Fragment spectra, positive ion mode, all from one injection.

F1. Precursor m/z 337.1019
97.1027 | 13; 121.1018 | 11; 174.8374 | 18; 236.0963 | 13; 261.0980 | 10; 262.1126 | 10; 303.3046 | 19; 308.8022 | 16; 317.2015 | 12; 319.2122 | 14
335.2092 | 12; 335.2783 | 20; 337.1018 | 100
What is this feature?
Tentative composition C18H18NaO5+. Another ion of the same compound would help confirm this. RT = 540 s

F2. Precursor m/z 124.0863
75.1078 | 7; 83.0623 | 12 "C4H7N2+"; 124.0871 | 100 "C6H10N3+ (precursor)"
Best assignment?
Composition C6H10N3+; not identified further. Class: Diazines. This scan alone may not settle the call. RT = 541 s

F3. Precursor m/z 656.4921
81.0329 | 18 "C5H5O+"; 101.0963 | 18 "C6H13O+"; 115.0815 | 10; 115.1115 | 71 "C7H15O+"; 116.1136 | 15; 117.0897 | 52 "C6H13O2+"; 157.1225 | 17 "C9H17O2+"; 173.1529 | 100 "C10H21O2+"; 175.1324 | 10 "C9H19O3+"; 175.1612 | 15
185.1301 | 10; 231.1981 | 11; 231.2344 | 11 "C14H31O2+"; 232.2086 | 11 "C16H26N+"; 233.1773 | 37; 234.1745 | 12; 243.1693 | 12; 255.1548 | 13; 269.7222 | 10; 271.2011 | 10
272.1892 | 10; 289.2332 | 15; 290.2440 | 12; 291.2151 | 16 "C15H31O5+"; 307.2551 | 11; 308.2524 | 10; 312.7089 | 12; 349.2632 | 13; 365.2963 | 17; 371.2359 | 21
387.2723 | 10; 429.2593 | 11; 487.3124 | 21 "C22H47O11+"; 543.3800 | 13 "C26H55O11+"; 556.4350 | 10; 652.9639 | 10
What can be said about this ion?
Tentative composition C33H70NO11+. This scan alone may not settle the call. RT = 543 s

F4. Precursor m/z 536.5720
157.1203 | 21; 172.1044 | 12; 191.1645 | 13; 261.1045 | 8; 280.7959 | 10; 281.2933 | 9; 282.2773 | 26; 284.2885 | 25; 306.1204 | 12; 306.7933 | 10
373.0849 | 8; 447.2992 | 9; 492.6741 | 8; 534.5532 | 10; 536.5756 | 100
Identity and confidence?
Tentative composition C36H74NO+. This scan alone may not settle the call. RT = 549 s

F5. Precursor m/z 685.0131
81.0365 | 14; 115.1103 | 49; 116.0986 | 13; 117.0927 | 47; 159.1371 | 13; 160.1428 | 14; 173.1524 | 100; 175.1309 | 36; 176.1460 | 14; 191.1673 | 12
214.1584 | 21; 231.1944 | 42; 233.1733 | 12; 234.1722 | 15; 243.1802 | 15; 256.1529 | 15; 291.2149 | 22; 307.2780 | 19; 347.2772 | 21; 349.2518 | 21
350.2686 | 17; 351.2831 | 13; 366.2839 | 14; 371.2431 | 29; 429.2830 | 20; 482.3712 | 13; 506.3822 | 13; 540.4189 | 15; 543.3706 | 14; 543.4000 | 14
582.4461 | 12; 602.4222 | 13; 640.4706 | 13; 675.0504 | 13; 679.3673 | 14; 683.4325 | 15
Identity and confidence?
Fragments with one fitting formula: 160.1428 C7H18N3O+, 117.0927 C6H13O2+. RT = 554 s

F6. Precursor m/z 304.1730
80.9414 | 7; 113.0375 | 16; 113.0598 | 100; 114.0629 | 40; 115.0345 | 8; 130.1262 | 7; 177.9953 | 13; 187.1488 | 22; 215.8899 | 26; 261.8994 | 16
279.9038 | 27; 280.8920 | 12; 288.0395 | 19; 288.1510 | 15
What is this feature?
Tentative composition C14H26NO6+. This scan alone may not settle the call. Much of the strong signal is not assigned to this ion. RT = 574 s

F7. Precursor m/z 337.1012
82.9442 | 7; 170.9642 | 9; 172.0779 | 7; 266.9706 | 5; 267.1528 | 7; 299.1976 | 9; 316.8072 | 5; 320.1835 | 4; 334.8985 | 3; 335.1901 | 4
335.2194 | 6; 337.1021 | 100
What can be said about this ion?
Tentative composition C18H18NaO5+. Another ion of the same compound would help confirm this. RT = 577 s

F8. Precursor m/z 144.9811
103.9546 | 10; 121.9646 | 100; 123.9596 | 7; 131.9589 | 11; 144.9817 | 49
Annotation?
Reads as inorganic or metal-containing ion. RT = 598 s

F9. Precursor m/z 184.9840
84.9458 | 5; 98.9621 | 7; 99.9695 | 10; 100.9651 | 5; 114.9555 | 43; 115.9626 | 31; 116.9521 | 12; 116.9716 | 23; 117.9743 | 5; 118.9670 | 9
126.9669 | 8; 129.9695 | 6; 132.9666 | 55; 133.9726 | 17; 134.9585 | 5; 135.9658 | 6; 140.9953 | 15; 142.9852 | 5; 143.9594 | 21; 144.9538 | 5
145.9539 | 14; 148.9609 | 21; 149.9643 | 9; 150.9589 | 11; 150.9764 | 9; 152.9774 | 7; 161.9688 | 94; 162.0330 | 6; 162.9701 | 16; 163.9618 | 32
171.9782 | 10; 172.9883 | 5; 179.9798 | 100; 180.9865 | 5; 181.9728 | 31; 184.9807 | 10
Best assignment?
Reads as inorganic or metal-containing ion. RT = 599 s

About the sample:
Source: Homo sapiens
Instrument: maXis
Clinical group: healthy
Method: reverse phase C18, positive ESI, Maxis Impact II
Time: Week 3
Material: skin swab, lower back
Title: Lululemon clothes study
Accession: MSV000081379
